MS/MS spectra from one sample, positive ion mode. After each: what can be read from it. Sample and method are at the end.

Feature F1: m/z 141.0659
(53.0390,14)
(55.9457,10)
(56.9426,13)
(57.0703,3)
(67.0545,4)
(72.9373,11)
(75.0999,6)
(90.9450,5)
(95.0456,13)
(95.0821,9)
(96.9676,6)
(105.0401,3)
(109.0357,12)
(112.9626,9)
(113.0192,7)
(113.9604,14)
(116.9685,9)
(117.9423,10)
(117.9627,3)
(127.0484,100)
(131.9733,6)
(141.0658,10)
Best ion formula, uncertain: C6H9N2O2+. Estimated probability 0.57. Retention time: 145 s.
Peak formulas, by exact mass: 141.0658 C6H9N2O2+ (precursor); 127.0484 C5H7N2O2+ (CH2 lost); 53.0390 C4H5+ (C2H4N2O2 lost)

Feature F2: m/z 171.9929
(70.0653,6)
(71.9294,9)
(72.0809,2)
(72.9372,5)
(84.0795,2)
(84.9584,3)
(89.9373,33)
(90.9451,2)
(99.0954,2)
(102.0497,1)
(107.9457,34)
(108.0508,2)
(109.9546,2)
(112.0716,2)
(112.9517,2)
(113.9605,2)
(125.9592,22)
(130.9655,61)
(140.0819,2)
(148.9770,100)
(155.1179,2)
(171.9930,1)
Reads as inorganic or metal-containing ion. Estimated probability 0.80. Retention time: 145 s.

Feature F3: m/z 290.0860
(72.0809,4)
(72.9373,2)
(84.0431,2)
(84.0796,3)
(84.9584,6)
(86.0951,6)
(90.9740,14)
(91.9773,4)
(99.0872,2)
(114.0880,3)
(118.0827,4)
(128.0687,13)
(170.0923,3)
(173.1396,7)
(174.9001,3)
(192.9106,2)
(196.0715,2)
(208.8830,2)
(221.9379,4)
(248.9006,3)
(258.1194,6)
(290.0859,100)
Formula: undetermined. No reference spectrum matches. Retention time: 147 s.

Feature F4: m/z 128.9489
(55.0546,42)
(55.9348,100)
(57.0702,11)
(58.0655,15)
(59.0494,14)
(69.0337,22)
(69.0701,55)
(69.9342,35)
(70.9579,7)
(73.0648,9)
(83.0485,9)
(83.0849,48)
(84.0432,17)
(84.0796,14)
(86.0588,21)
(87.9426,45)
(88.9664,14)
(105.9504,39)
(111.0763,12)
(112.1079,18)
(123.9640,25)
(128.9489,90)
Formula: undetermined. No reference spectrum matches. Retention time: 147 s.

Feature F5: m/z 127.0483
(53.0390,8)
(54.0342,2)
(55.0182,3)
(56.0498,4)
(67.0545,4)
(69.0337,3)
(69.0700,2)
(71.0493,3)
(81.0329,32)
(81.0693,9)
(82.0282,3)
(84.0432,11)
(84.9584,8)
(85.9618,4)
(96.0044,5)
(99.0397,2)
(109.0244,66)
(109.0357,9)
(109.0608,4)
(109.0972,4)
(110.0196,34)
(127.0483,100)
Low-mass fragments fit 81.0329 C5H5O+. Formula: undetermined. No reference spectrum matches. Retention time: 148 s.

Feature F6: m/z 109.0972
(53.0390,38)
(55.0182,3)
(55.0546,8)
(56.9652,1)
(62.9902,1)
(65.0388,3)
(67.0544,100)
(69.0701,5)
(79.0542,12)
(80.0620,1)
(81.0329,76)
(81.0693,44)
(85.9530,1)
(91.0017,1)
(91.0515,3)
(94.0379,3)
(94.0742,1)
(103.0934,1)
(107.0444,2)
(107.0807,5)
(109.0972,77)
Formula: undetermined. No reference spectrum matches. Retention time: 149 s.

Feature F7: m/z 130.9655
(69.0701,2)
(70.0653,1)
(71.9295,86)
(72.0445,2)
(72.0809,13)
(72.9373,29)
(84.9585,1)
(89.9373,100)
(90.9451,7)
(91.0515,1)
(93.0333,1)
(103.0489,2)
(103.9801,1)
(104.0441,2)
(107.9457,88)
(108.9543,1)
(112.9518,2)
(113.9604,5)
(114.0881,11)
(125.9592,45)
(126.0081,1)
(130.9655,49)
Reads as inorganic or metal-containing ion. Estimated probability 0.80. Retention time: 150 s.

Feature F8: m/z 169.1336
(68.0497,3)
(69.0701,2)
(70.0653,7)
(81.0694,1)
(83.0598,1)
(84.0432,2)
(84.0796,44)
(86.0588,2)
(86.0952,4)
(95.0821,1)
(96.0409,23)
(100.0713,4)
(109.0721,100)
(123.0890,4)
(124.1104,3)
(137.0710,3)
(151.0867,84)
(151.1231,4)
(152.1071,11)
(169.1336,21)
C9H17N2O+; most likely C9H16N2O as [M+H]+. No structure assigned. Much of the strong signal is not assigned to this ion. Retention time: 151 s.

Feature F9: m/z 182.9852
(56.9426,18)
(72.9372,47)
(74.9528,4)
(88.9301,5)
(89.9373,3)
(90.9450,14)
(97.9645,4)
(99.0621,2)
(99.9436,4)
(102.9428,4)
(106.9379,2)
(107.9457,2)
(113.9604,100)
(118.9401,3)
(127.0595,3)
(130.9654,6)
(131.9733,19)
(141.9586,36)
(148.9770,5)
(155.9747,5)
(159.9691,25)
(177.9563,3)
Reads as inorganic or metal-containing ion. Estimated probability 0.80. Retention time: 152 s.

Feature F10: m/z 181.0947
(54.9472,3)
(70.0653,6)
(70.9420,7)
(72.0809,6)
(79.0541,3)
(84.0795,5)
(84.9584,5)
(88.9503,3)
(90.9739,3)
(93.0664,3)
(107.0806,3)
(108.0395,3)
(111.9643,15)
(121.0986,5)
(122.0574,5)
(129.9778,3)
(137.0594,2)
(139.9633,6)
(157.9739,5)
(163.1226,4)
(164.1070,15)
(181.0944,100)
The ion is C7H14N2NaO2+. Another ion of the same compound would help confirm this. Retention time: 153 s.

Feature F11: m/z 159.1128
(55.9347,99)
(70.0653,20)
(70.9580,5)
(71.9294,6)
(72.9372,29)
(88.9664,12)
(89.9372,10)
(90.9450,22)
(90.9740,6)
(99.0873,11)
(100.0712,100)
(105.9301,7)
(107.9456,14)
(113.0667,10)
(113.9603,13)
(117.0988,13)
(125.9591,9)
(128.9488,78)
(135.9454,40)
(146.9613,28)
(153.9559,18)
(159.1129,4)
C7H15N2O2+; most likely C7H14N2O2 as [M+H]+. No structure assigned. Much of the strong signal is not assigned to this ion. Retention time: 158 s.

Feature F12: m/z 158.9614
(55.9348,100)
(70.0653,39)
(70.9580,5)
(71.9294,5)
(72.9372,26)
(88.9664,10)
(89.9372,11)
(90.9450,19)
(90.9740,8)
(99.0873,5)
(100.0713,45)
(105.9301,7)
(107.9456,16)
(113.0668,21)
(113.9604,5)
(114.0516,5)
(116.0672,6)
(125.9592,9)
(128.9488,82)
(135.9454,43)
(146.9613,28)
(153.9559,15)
Reads as iron adduct ion (FeC3H5NO3+). Estimated probability 0.97. Retention time: 161 s.

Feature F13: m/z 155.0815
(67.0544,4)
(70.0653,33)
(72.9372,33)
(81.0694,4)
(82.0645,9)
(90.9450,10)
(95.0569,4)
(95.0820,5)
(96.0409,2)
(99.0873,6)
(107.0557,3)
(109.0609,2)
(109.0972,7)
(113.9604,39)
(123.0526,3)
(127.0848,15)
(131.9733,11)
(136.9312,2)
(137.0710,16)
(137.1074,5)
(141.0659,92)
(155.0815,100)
Likely Cyclo-prolylglycine, O=C1NCC(=O)N2CCCC12 or a close isomer (C7H10N2O2, [M+H]+). Likely class: Carboxylic acids and derivatives. This scan alone may not settle the call. Estimated probability 0.84. Retention time: 164 s.
Peak formulas, by exact mass: 155.0815 C7H11N2O2+ (precursor); 141.0659 C6H9N2O2+ (CH2 lost); 137.0710 C7H9N2O+ (H2O lost); 127.0848 C6H11N2O+ (CO lost); 82.0645 C5H8N+ (C2H3NO2 lost); 81.0694 C6H9+ (CH2N2O2 lost); 70.0653 C4H8N+ (C3H3NO2 lost); 67.0544 C5H7+ (C2H4N2O2 lost)
Ranked candidates for C7H10N2O2 [M+H]+: Cyclo-prolylglycine, O=C1NCC(=O)N2CCCC12, p=0.84; not listed, p=0.16

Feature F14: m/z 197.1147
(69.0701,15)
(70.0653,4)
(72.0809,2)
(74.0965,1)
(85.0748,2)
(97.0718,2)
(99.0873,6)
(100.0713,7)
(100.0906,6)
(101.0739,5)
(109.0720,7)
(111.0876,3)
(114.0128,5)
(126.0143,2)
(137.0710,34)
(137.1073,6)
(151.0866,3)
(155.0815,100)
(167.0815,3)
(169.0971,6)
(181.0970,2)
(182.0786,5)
Best ion formula, uncertain: C9H18NaO3+. Another ion of the same compound would help confirm this. Much of the strong signal is not assigned to this ion. Retention time: 165 s.

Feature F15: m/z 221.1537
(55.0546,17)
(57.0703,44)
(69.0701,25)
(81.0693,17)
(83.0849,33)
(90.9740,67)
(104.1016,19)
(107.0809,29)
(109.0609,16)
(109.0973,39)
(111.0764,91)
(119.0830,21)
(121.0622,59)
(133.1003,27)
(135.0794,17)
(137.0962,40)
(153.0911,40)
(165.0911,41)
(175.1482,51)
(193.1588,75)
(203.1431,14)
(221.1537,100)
Neutral losses: CH2O2 to 175.1482, C4H8 to 165.0911, C5H8 to 153.0911. Low-mass fragments fit 135.0794 C9H11O+, 133.1003 C10H13+, 83.0849 C6H11+, 81.0693 C6H9+. Formula: undetermined. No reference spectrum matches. Retention time: 167 s.

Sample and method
Sample origin: Caenorhabditis elegans
Instrument: Q Exactive HF
Sample: method: positive ion mode; material: worm body (endo-metabolome); genotype: cest-33 mutant
Dataset: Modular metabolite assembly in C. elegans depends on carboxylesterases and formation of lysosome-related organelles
